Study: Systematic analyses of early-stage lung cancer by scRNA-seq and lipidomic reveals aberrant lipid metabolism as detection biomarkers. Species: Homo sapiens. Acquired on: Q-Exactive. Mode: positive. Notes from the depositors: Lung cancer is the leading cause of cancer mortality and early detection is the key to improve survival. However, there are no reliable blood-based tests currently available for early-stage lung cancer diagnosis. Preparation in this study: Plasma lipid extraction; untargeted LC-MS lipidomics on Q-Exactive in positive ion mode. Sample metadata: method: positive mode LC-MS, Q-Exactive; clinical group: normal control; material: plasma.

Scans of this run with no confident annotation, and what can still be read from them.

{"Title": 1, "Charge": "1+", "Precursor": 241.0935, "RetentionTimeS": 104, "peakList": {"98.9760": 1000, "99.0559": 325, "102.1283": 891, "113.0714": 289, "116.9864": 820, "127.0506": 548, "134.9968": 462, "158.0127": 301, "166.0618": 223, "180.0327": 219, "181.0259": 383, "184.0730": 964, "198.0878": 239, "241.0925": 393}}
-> Mass differences fit HNCO to 198.0878, C2H5NO2 to 166.0618. Small ions: 113.0714 C5H9N2O+, 102.1283 C6H16N+, 99.0559 C4H7N2O+. No confident formula. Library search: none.

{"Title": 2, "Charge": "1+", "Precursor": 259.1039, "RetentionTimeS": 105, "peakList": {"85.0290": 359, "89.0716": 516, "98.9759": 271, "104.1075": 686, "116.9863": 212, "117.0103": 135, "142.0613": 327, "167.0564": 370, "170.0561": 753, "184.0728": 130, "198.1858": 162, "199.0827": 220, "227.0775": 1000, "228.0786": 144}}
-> Likely formula C9H14N4O5 ([M+H]+, ion C9H15N4O5+). Likely class: Carboxylic acids and derivatives. Estimated probability 0.80.
Chance of each structure for C9H14N4O5 [M+H]+: 4,5-dimethoxy-3,7-dimethyl-9H-purine-2,6,8-trione, COC12NC(=O)N(C)C1(OC)C(=O)NC(=O)N2C (11%) | 4,5-dimethoxy-3,9-dimethyl-7H-purine-2,6,8-trione, COC12NC(=O)N(C)C1(OC)N(C)C(=O)NC2=O (6%) | 4,5-dimethoxy-1,3-dimethyl-7,9-dihydropurine-2,6,8-trione, COC12NC(=O)NC1(OC)N(C)C(=O)N(C)C2=O (5%) | 4,5-dimethoxy-7,9-dimethyl-3H-purine-2,6,8-trione, COC12NC(=O)NC(=O)C1(OC)N(C)C(=O)N2C (4%) | none of these (74%)
Annotated peaks: 227.0775: C8H11N4O4+ (CH4O lost) | 199.0827: C7H11N4O3+ (C2H4O2 lost) | 170.0561: C6H8N3O3+ (C3H7NO2 lost) | 167.0564: C6H7N4O2+ (C3H8O3 lost) | 142.0613: C5H8N3O2+ (C4H7NO3 lost) | 89.0716: C3H9N2O+ (C6H6N2O4 lost) | 85.0290: C4H5O2+ (C5H10N4O3 lost)

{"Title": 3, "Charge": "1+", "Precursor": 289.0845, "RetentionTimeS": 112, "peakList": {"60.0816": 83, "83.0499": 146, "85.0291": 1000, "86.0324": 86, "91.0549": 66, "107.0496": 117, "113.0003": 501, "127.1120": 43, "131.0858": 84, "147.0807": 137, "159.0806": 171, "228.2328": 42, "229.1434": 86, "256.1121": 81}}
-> Small ions: 131.0858 C10H11+, 91.0549 C7H7+, 85.0291 C4H5O2+, 60.0816 C3H10N+. Commonly read as 85.0291 (the acylcarnitine marker), though other structures fit. No confident formula. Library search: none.

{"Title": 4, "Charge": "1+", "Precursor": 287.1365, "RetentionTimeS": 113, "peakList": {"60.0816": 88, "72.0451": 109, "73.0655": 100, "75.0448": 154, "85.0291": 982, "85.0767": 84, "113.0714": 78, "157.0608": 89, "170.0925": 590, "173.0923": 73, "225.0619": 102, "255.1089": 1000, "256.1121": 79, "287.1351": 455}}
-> Small ions: 113.0714 C5H9N2O+, 85.0767 C4H9N2+, 85.0291 C4H5O2+, 75.0448 C3H7O2+, 72.0451 C3H6NO+, 60.0816 C3H10N+. Commonly read as 85.0291 (the acylcarnitine marker), though other structures fit. No confident formula. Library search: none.

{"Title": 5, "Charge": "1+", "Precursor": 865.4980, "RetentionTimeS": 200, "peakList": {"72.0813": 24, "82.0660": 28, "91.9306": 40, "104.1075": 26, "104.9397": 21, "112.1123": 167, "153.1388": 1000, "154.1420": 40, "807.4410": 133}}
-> Small ions: 153.1388 C9H17N2+, 112.1123 C7H14N+. No confident formula. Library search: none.

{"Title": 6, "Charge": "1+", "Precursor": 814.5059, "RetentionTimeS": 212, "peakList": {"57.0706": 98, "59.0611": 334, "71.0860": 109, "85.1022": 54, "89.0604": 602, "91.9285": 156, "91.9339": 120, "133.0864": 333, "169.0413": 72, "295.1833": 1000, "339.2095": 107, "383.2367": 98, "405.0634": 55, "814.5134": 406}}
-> Small ions: 89.0604 C4H9O2+, 85.1022 C6H13+, 71.0860 C5H11+, 59.0611 C2H7N2+, 57.0706 C4H9+. Commonly read as 89.0604 (polyethylene glycol unit), though other structures fit. No confident formula. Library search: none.

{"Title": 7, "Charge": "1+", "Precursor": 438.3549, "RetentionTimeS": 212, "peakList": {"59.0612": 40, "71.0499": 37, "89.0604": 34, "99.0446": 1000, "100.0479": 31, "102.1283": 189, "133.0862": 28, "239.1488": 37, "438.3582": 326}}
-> Tentatively CCCCCC=CCC=CCCCCCCCC(=O)OC(CC[N+](C)(C)C)CC(=O)O or a related isomer (C26H48NO4, [M]+). Estimated probability 0.54.
Chance of each structure for C26H48NO4 [M]+: CCCCCC=CCC=CCCCCCCCC(=O)OC(CC[N+](C)(C)C)CC(=O)O (54%) | none of these (46%)
Annotated peaks: 438.3582: C26H48NO4+ precursor | 102.1283: C6H16N+ | 99.0446: C5H7O2+

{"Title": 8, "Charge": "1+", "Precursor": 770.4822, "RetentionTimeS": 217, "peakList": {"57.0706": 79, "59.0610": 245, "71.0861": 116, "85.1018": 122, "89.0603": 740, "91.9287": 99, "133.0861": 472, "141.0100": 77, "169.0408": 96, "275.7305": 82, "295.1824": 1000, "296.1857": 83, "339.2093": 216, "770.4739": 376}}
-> Small ions: 89.0603 C4H9O2+, 85.1018 C6H13+, 71.0861 C5H11+, 59.0610 C2H7N2+, 57.0706 C4H9+. Commonly read as 89.0603 (polyethylene glycol unit), though other structures fit. No confident formula. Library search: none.

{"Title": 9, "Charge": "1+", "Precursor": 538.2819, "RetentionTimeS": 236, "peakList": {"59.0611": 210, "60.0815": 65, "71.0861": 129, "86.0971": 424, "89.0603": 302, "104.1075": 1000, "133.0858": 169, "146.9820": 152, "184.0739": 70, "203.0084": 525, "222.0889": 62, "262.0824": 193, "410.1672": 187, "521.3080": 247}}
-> Small ions: 104.1075 C5H14NO+, 89.0603 C4H9O2+, 86.0971 C5H12N+, 71.0861 C5H11+, 60.0815 C3H10N+, 59.0611 C2H7N2+. Commonly read as 104.1075 (choline), 89.0603 (polyethylene glycol unit), though other structures fit. No confident formula. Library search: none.

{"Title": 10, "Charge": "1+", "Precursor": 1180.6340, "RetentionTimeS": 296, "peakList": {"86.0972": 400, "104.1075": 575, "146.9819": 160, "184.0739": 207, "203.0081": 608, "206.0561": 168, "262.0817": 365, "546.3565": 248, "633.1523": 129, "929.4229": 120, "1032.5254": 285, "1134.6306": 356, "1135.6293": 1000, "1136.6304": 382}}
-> Mass differences fit CH2O2 to 1134.6306. Small ions: 104.1075 C5H14NO+, 86.0972 C5H12N+. Commonly read as 104.1075 (choline), though other structures fit. No confident formula. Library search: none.

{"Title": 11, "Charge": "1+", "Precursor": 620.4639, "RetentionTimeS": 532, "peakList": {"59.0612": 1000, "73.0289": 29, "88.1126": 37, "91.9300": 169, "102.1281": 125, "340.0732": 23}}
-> Small ions: 102.1281 C6H16N+, 59.0612 C2H7N2+. No confident formula. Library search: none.

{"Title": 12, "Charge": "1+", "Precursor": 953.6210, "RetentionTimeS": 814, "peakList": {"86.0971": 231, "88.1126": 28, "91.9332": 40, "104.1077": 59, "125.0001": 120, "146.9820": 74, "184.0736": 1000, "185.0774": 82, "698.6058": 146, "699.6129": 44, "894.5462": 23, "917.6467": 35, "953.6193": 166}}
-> Small ions: 104.1077 C5H14NO+, 86.0971 C5H12N+. No confident formula. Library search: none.

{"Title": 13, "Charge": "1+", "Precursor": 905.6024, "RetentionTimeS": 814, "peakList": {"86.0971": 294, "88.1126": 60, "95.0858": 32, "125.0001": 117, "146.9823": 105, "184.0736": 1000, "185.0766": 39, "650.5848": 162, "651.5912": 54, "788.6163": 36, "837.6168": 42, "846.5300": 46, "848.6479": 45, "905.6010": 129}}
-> Small ions: 88.1126 C5H14N+, 86.0971 C5H12N+. No confident formula. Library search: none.

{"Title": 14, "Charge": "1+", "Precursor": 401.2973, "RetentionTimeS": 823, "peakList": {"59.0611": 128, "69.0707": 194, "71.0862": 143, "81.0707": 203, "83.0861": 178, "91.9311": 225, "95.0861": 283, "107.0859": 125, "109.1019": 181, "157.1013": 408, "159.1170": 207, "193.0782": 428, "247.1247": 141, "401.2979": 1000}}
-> Small ions: 159.1170 C12H15+, 157.1013 C12H13+, 109.1019 C8H13+, 107.0859 C8H11+, 95.0861 C7H11+, 83.0861 C6H11+, 81.0707 C6H9+, 71.0862 C5H11+, 69.0707 C5H9+, 59.0611 C2H7N2+. No confident formula. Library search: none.

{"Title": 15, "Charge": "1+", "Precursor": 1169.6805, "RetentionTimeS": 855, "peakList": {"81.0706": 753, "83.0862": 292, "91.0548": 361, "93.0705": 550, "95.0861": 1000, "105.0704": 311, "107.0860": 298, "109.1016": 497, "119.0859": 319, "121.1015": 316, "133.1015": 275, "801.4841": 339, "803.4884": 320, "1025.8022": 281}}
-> Small ions: 133.1015 C10H13+, 121.1015 C9H13+, 119.0859 C9H11+, 109.1016 C8H13+, 107.0860 C8H11+, 105.0704 C8H9+, 95.0861 C7H11+, 93.0705 C7H9+, 91.0548 C7H7+, 83.0862 C6H11+, 81.0706 C6H9+. Commonly read as 91.0548 (benzyl or tropylium), though other structures fit. No confident formula. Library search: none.
